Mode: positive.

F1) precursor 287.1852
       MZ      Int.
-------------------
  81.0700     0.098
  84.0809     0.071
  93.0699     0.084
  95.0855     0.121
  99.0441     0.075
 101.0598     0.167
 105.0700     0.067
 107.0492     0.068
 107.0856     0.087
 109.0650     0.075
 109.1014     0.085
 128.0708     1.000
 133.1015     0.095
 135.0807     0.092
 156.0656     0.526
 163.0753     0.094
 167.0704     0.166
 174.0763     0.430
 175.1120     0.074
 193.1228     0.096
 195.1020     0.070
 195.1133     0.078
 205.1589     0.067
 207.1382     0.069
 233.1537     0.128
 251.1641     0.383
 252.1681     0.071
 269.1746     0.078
Ion formula probably C15H27O5+. Another ion of the same compound would help confirm this. Much of the strong signal is not assigned to this ion. Observed at 159 s.

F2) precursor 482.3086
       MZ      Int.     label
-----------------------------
  56.0500     0.121  C3H6N+
  70.0654     0.713  C4H8N+
  72.0810     0.818 C4H10N+
  74.0603     0.091 C3H8NO+
  82.0653     0.100  C5H8N+
  84.0446     0.206 C4H6NO+
  84.0809     0.750 C5H10N+
  86.0965     0.702 C5H12N+
  97.0286     0.096 C5H5O2+
 102.0552     0.118 C4H8NO2+
 110.0713     0.350 C5H8N3+
 113.0712     0.119 C5H9N2O+
 116.0708     0.792 C5H10NO2+
 120.0813     0.178 C8H10N+
 127.0391     0.123 C6H7O3+
 127.0870     0.197 C6H11N2O+
 129.1025     0.266 C6H13N2O+
 130.0867     0.214 C6H12NO2+
 136.0763     0.240 C8H10NO+
 163.0393     0.119 C9H7O3+
 173.1177     0.124 C9H17O3+
 180.1023     0.090 C10H14NO2+
 213.1242     0.166 C10H17N2O3+
 239.1500     0.429 C11H19N4O2+
 251.1504     0.293 C12H19N4O2+
 268.1767     0.308 C12H22N5O2+
 340.2233     0.151 C17H30N3O4+ loss of C5H10N4O
 482.3083     1.000 precursor
Ion formula probably C22H40N7O5+. Observed at 130 s.

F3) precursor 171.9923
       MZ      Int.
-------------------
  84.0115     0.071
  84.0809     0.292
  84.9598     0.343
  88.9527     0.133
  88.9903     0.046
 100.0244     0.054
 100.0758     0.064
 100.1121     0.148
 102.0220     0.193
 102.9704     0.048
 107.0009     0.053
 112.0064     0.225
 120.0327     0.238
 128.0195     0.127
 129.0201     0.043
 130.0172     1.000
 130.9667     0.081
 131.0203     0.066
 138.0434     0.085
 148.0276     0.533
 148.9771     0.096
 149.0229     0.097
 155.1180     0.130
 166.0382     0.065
Likely inorganic or metal-containing ion. A better scan would help confirm this. Observed at 12 s.

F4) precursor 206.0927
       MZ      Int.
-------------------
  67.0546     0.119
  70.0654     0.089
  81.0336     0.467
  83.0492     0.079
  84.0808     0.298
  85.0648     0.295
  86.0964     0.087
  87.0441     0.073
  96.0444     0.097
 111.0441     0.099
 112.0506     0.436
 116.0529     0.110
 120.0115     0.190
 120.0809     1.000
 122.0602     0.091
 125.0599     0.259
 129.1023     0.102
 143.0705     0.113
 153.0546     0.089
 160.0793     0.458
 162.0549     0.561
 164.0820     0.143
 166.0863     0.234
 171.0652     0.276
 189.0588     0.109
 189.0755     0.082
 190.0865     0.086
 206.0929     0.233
Precursor loses C2H2O to 164.0820. Formula candidates: C10H12N3O2+ 0.60. Assuming C10H12N3O2+: peaks explained: 166.0863 C9H12NO2+, 164.0820 C8H10N3O+, 162.0549 C9H8NO2+, 125.0599 C7H9O2+, 122.0602 C7H8NO+, 120.0809 C8H10N+, 112.0506 C4H6N3O+, 111.0441 C6H7O2+, 96.0444 C5H6NO+, 87.0441 C4H7O2+, 85.0648 C5H9O+, 83.0492 C5H7O+, 81.0336 C5H5O+, 70.0654 C4H8N+, 67.0546 C5H7+. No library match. Observed at 29 s.

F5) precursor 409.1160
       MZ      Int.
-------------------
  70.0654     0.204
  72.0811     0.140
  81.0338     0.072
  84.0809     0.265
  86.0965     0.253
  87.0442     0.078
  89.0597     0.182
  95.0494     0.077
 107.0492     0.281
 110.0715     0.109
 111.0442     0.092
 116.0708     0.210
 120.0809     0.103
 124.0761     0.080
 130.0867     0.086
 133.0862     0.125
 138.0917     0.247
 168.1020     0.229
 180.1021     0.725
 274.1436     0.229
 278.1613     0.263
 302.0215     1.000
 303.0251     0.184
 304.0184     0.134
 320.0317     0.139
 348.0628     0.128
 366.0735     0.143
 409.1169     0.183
By mass alone: 138.0917 C8H12NO+, 133.0862 C6H13O3+, 130.0867 C6H12NO2+, 124.0761 C7H10NO+, 120.0809 C8H10N+, 116.0708 C5H10NO2+, 111.0442 C6H7O2+, 110.0715 C5H8N3+, 107.0492 C7H7O+, 95.0494 C6H7O+, 89.0597 C4H9O2+, 87.0442 C4H7O2+, 86.0965 C5H12N+, 84.0809 C5H10N+, 81.0338 C5H5O+, 72.0811 C4H10N+, 70.0654 C4H8N+. Possible markers: 89.0597 (polyethylene glycol unit), 86.0965 (leucine or isoleucine immonium), 84.0809 (lysine or pipecolate immonium). No confident formula. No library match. Observed at 159 s.

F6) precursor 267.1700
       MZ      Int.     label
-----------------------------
  67.0546     0.127   C5H7+
  70.0654     0.138 C4H8N+ loss of C10H15NO3
  72.0810     0.193 C4H10N+ loss of C10H13NO3
  81.0336     0.089 C5H5O+ loss of C9H18N2O2
  84.0809     0.203 C5H10N+ loss of C9H13NO3
  85.0649     0.425 C5H9O+ loss of C9H14N2O2
  86.0965     0.075 C5H12N+ loss of C9H11NO3
  98.0600     0.073 C5H8NO+ loss of C9H15NO2
 107.0493     0.334 C7H7O+ loss of C7H16N2O2
 113.9639     0.233
 123.0442     0.227 C7H7O2+ loss of C7H16N2O
 123.0918     0.078 C7H11N2+ loss of C7H12O3
 136.0873     0.105
 137.1077     0.496 C8H13N2+ loss of C6H10O3
 138.0553     0.165 C7H8NO2+ loss of C7H15NO
 140.0708     0.093 C7H10NO2+ loss of C7H13NO
 141.0661     0.083 C6H9N2O2+ loss of C8H14O
 151.0615     0.073
 153.0408     0.203
 165.0549     0.088 C9H9O3+ loss of C5H14N2
 168.1020     0.301 C9H14NO2+ loss of C5H9NO
 180.1021     0.081 C10H14NO2+ loss of C4H9NO
 181.1087     0.072
 221.1649     0.153 C13H21N2O+ loss of CH2O2
 222.1124     0.101 C12H16NO3+ loss of C2H7N
 249.1225     0.071
 250.1071     0.137
 267.1701     1.000 precursor
Ion formula probably C14H23N2O3+. Observed at 37 s.

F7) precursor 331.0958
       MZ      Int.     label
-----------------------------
  70.0654     0.124  C4H8N+
  72.0810     0.095 C4H10N+
  74.0603     0.114 C3H8NO+
  81.0337     0.090  C5H5O+
  84.0445     0.063 C4H6NO+
  84.0808     1.000 C5H10N+
  85.0841     0.067
  86.0965     0.346 C5H12N+
 107.0493     0.109  C7H7O+
 110.0714     0.094
 116.0707     0.268 C5H10NO2+
 123.0443     0.069 C7H7O2+
 124.0758     0.105 C7H10NO+
 129.1026     0.065 C6H13N2O+
 130.0865     0.949 C6H12NO2+
 149.0597     0.656 C9H9O2+ loss of C4H10N2O4S
 156.0767     0.079
 157.1335     0.113
 184.0430     0.991 C8H10NO2S+ loss of C5H9NO4
 185.0464     0.087
 187.1445     0.079
 226.1188     0.114
 268.1903     0.181
 268.8915     0.081
 285.1809     0.109
 287.0696     0.127 C11H15N2O5S+ loss of C2H4O
 313.0857     0.094 C13H17N2O5S+ loss of H2O
 331.0956     0.381 precursor
Ion formula probably C13H19N2O6S+. Observed at 91 s.

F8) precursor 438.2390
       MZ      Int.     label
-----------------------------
  70.0654     0.339  C4H8N+
  72.0810     0.308 C4H10N+
  84.0445     0.063 C4H6NO+
  84.0809     0.394 C5H10N+
  86.0965     0.362 C5H12N+
  89.0598     0.159
 110.0714     0.136 C5H8N3+
 111.0443     0.074 C6H7O2+
 113.0711     0.074 C5H9N2O+
 116.0708     0.241 C5H10NO2+
 120.0810     0.136 C8H10N+
 124.0760     0.129 C7H10NO+
 129.1025     0.079 C6H13N2O+
 130.0866     0.064 C6H12NO2+
 133.0653     0.073  C9H9O+
 133.0862     0.078
 136.0762     0.072 C8H10NO+
 137.0602     0.061 C8H9O2+
 155.1180     0.542 C8H15N2O+
 156.0768     0.084 C6H10N3O2+
 166.0865     0.070 C9H12NO2+
 172.1446     0.128 C8H18N3O+
 180.1020     0.129 C10H14NO2+
 251.0708     0.071 C16H11O3+ loss of C9H21N3O
 293.0811     0.078 C18H13O4+ loss of C7H19N3
 421.2114     0.298 C25H29N2O4+ loss of NH3
 422.2155     0.075
 438.2390     1.000 precursor
Likely formula C25H31N3O4 ([M+H]+, ion C25H32N3O4+). Observed at 158 s.
Chance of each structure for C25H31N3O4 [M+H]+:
Lunarine, O=C1CCC23C=CC(=O)NCCCCNCCCNC(=O)C=Cc4ccc(c2c4)OC3C1: 24%
none of these: 76%

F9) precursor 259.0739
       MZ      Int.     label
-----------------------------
  70.0655     0.102 C4H8N+ loss of C6H7NO4S
  84.0445     0.065 C4H6NO+ loss of C6H9NO3S
  84.0810     0.095 C5H10N+ loss of C5H5NO4S
  86.0601     0.059 C4H8NO+ loss of C6H7NO3S
  86.0965     0.111 C5H12N+ loss of C5H3NO4S
  88.0758     0.070 C4H10NO+ loss of C6H5NO3S
  95.0492     0.159 C6H7O+ loss of C4H8N2O3S
 107.0491     0.050 C7H7O+ loss of C3H8N2O3S
 109.0650     0.051 C7H9O+ loss of C3H6N2O3S
 114.0374     0.074 C5H8NS+ loss of C5H7NO4
 125.0965     0.057 C8H13O+ loss of C2H2N2O3S
 132.0294     0.062 C4H6NO4+ loss of C6H9NS
 132.1022     0.069
 137.0600     0.054 C8H9O2+ loss of C2H6N2O2S
 142.0324     1.000 C6H8NOS+ loss of C4H7NO3
 143.0358     0.073
 143.1067     0.122 C8H15O2+ loss of C2N2O2S
 153.0548     0.049 C8H9O3+ loss of C2H6N2OS
 153.0915     0.098 C9H13O2+ loss of CH2N2O2S
 170.0270     0.129 C7H8NO2S+ loss of C3H7NO2
 188.0709     0.060
 201.1239     0.069
 207.1020     0.053
 213.0761     0.054
 214.1441     0.056
 232.0715     0.137
 241.0634     0.248
 259.0749     0.073 precursor
Likely formula C10H14N2O4S ([M+H]+, ion C10H15N2O4S+). Observed at 86 s.

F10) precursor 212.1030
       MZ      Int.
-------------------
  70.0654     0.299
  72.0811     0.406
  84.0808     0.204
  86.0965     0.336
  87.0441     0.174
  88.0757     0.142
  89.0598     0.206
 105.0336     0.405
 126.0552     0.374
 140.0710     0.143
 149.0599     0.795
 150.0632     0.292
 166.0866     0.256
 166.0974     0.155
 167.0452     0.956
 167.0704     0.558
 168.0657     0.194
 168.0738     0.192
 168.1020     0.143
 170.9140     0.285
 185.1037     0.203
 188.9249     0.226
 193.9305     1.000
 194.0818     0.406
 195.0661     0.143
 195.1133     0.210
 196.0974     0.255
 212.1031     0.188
Ion formula C9H14N3O3+; adduct and structure open. A better scan would help confirm this. Observed at 48 s.

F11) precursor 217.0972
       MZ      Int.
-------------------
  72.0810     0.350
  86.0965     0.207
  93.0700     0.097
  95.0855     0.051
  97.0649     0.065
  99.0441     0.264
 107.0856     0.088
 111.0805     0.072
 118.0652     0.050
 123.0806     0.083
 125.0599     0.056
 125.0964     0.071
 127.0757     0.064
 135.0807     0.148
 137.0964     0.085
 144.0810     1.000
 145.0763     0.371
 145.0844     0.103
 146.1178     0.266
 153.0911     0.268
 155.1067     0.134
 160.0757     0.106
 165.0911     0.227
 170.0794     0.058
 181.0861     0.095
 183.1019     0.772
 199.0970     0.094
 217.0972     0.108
Likely formula C12H12N2O2 ([M+H]+, ion C12H13N2O2+). Observed at 127 s.

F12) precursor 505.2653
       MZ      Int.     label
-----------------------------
  55.0547     0.069   C4H7+
  70.0654     0.057  C4H8N+
  72.0810     1.000 C4H10N+
  73.0843     0.056
  84.0809     0.196 C5H10N+
  86.0601     0.050 C4H8NO+
  86.0964     0.055 C5H12N+
  87.0441     0.088 C4H7O2+
  89.0597     0.433
 114.0552     0.073 C5H8NO2+
 133.0862     0.197
 180.1022     0.075 C10H14NO2+
 182.0815     0.077 C9H12NO3+
 183.1129     0.060 C9H15N2O2+
 183.1494     0.055 C10H19N2O+
 189.0913     0.068 C12H13O2+
 202.1231     0.136 C13H16NO+
 211.1443     0.057 C11H19N2O2+
 225.1234     0.242 C11H17N2O3+
 231.1015     0.202 C14H15O3+
 248.1281     0.411 C14H18NO3+
 249.1316     0.073
 265.1545     0.083 C14H21N2O3+
 281.1494     0.066 C14H21N2O4+
 293.1494     0.063 C15H21N2O4+
 347.1964     0.074 C19H27N2O4+ loss of C6H10N2O3
 392.2181     0.078 C20H30N3O5+ loss of C5H7NO2
 505.2661     0.049 precursor
Likely formula C25H36N4O7 ([M+H]+, ion C25H37N4O7+). Observed at 189 s.
Chance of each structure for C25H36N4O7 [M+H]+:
CC(=O)NC(C)C(=O)NC1C(=O)NC(C(C)C)C(=O)NC(C(=O)O)Cc2ccc(cc2)OC1C(C)C (in silico): 15%
none of these: 85%

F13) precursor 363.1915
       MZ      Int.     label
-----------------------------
  70.0654     0.585  C4H8N+
  72.0810     0.099 C4H10N+
  84.0445     0.060 C4H6NO+
  84.0809     0.255 C5H10N+
  86.0965     0.216 C5H12N+
 102.0550     0.041 C4H8NO2+
 110.0714     0.189
 116.0707     0.300 C5H10NO2+
 120.0807     0.041 C8H10N+
 123.0442     0.260 C7H7O2+
 130.0865     0.061 C6H12NO2+
 136.0760     0.053 C8H10NO+
 151.0754     1.000 C9H11O2+
 152.0786     0.087
 156.0765     0.089
 167.0704     0.446 C9H11O3+ loss of C10H16N2O2
 168.0737     0.060
 213.1235     0.948 C10H17N2O3+ loss of C9H10O2
 214.1266     0.116
 219.1492     0.147 C13H19N2O+ loss of C6H8O4
 318.1814     0.116
 363.1914     0.064 precursor
Likely formula C19H26N2O5 ([M+H]+, ion C19H27N2O5+). Observed at 119 s.

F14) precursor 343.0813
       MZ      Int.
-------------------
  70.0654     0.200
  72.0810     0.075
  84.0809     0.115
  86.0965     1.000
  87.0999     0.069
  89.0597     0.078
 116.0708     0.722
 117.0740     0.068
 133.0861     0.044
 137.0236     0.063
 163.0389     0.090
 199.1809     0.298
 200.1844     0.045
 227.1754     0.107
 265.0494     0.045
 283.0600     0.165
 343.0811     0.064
Precursor loses C2H4O2 to 283.0600. By mass alone: 116.0708 C5H10NO2+, 89.0597 C4H9O2+, 86.0965 C5H12N+, 84.0809 C5H10N+, 72.0810 C4H10N+, 70.0654 C4H8N+. Possible markers: 86.0965 (leucine or isoleucine immonium), 70.0654 (proline immonium). No confident formula. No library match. Observed at 141 s.

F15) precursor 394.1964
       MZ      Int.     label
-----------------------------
  70.0654     0.220  C4H8N+
  72.0810     0.607 C4H10N+
  74.0603     0.158 C3H8NO+
  81.0337     0.094  C5H5O+
  84.0809     0.356 C5H10N+
  86.0965     0.421 C5H12N+
  88.0394     0.065 C3H6NO2+
  95.0492     0.061  C6H7O+
  98.0599     0.084 C5H8NO+
 110.0714     0.087 C5H8N3+
 116.0709     0.232 C5H10NO2+
 120.0810     1.000 C8H10N+
 121.0842     0.084
 129.1024     0.070 C6H13N2O+
 130.0863     0.098 C6H12NO2+
 132.1021     0.130 C6H14NO2+
 136.0762     0.316 C8H10NO+
 148.0607     0.104 C5H10NO4+
 164.1073     0.074 C10H14NO+
 166.0867     0.071 C9H12NO2+
 219.1494     0.364 C13H19N2O+ loss of C6H9NO5
 220.1528     0.071
 233.1496     0.066 C10H21N2O4+ loss of C9H7NO2
 234.1330     0.081 C10H20NO5+ loss of C9H8N2O
 247.1439     0.064 C14H19N2O2+ loss of C5H9NO4
 249.1599     0.095 C14H21N2O2+ loss of C5H7NO4
 275.1609     0.121 C12H23N2O5+ loss of C7H5NO
 280.1647     0.061
[M+H]+ of C19H27N3O6; a weak lead is Val-Phe-Glu, CC(C)C(N)C(=O)NC(Cc1ccccc1)C(=O)NC(CCC(=O)O)C(=O)O or something close to it. Observed at 99 s.
Chance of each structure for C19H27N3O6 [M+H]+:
Val-Phe-Glu, CC(C)C(N)C(=O)NC(Cc1ccccc1)C(=O)NC(CCC(=O)O)C(=O)O: 52%
none of these: 48%

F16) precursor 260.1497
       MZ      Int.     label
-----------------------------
  70.0654     1.000 C4H8N+ loss of C8H14O5
  83.0493     0.189 C5H7O+ loss of C7H15NO4
  84.0809     0.382 C5H10N+ loss of C7H12O5
  85.0648     0.190 C5H9O+ loss of C7H13NO4
  86.0965     0.565 C5H12N+ loss of C7H10O5
  88.0757     0.235 C4H10NO+ loss of C8H12O4
  95.0491     0.472 C6H7O+ loss of C6H15NO4
  98.9842     0.195
  99.0440     0.386 C5H7O2+ loss of C7H15NO3
 107.0492     0.509 C7H7O+ loss of C5H15NO4
 109.0649     0.350 C7H9O+ loss of C5H13NO4
 121.0648     0.231 C8H9O+ loss of C4H13NO4
 127.0391     0.216 C6H7O3+ loss of C6H15NO2
 127.0755     0.209 C7H11O2+ loss of C5H11NO3
 132.0293     0.207 C4H6NO4+ loss of C8H16O
 132.0809     0.201 C9H10N+ loss of C3H12O5
 132.1021     0.209 C6H14NO2+ loss of C6H8O3
 136.0761     0.916 C8H10NO+ loss of C4H12O4
 139.0756     0.184 C8H11O2+ loss of C4H11NO3
 142.0324     0.306
 143.1069     0.255 C8H15O2+ loss of C4H7NO3
 146.0602     0.442 C9H8NO+ loss of C3H14O4
 153.0910     0.265 C9H13O2+ loss of C3H9NO3
 188.0711     0.848
 197.1288     0.279
 220.1180     0.191 C9H18NO5+ loss of C3H4
 232.0716     0.936
 243.1339     0.228
Ion formula probably C12H22NO5+. Observed at 91 s.

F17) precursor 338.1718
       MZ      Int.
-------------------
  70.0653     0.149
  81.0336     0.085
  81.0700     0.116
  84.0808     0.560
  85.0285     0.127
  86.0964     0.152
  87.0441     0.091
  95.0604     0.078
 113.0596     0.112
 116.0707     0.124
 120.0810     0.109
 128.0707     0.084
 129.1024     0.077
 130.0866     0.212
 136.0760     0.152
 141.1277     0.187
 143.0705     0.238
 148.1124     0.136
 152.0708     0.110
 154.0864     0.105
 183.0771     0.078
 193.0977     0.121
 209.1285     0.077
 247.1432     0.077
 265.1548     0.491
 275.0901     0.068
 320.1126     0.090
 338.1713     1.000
Precursor loses C5H7NO3 to 209.1285. By mass alone: 154.0864 C8H12NO2+, 152.0708 C8H10NO2+, 148.1124 C10H14N+, 143.0705 C7H11O3+, 141.1277 C9H17O+, 136.0760 C8H10NO+, 130.0866 C6H12NO2+, 129.1024 C6H13N2O+, 128.0707 C6H10NO2+, 120.0810 C8H10N+, 116.0707 C5H10NO2+, 113.0596 C6H9O2+, 95.0604 C5H7N2+, 87.0441 C4H7O2+, 86.0964 C5H12N+, 85.0285 C4H5O2+, 84.0808 C5H10N+, 81.0700 C6H9+, 81.0336 C5H5O+, 70.0653 C4H8N+. Possible markers: 136.0760 (tyrosine immonium), 120.0810 (phenylalanine immonium), 86.0964 (leucine or isoleucine immonium). No confident formula. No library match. Observed at 98 s.

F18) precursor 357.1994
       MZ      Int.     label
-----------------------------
  58.0656     0.028  C3H8N+
  70.0654     0.223  C4H8N+
  72.0810     0.104 C4H10N+
  81.0337     0.024  C5H5O+
  84.0444     0.041 C4H6NO+
  84.0809     0.146 C5H10N+
  86.0964     0.092 C5H12N+
 110.0714     0.048
 111.0439     0.021 C6H7O2+
 116.0707     0.240 C5H10NO2+
 120.0812     0.031 C8H10N+
 128.0705     0.033 C6H10NO2+
 129.0662     0.038 C5H9N2O2+
 129.1025     0.053 C6H13N2O+
 136.0760     0.068 C8H10NO+
 169.1335     0.023 C9H17N2O+ loss of C8H12O5
 181.0977     0.031 C9H13N2O2+ loss of C8H16O4
 196.1450     0.102
 197.1287     0.075 C10H17N2O2+ loss of C7H12O4
 214.1074     0.023 C10H16NO4+ loss of C7H13NO2
 214.1552     0.074
 224.1393     0.044
 242.1496     0.038
 249.0877     0.023
 265.1909     0.107 C15H25N2O2+ loss of C2H4O4
 311.1965     0.446 C16H27N2O4+ loss of CH2O2
 312.2004     0.127
 357.2019     1.000 precursor
Ion formula probably C17H29N2O6+. Observed at 86 s.

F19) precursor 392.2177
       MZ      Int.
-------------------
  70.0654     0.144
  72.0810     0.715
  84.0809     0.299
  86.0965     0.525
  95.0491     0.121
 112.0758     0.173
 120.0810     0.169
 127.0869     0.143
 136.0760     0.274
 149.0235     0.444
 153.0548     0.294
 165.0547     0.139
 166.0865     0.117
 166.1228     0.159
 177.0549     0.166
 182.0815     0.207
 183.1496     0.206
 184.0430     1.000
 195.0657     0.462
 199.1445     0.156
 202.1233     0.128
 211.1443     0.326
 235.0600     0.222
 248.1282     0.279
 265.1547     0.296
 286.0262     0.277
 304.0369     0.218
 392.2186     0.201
By mass alone: 166.1228 C10H16NO+, 166.0865 C9H12NO2+, 153.0548 C8H9O3+, 136.0760 C8H10NO+, 127.0869 C6H11N2O+, 120.0810 C8H10N+, 112.0758 C6H10NO+, 95.0491 C6H7O+, 86.0965 C5H12N+, 84.0809 C5H10N+, 72.0810 C4H10N+, 70.0654 C4H8N+. Possible markers: 136.0760 (tyrosine immonium), 120.0810 (phenylalanine immonium), 86.0965 (leucine or isoleucine immonium). No confident formula. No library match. Observed at 161 s.

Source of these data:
Organism or sample type: Homo sapiens
MS platform: Q Exactive
Study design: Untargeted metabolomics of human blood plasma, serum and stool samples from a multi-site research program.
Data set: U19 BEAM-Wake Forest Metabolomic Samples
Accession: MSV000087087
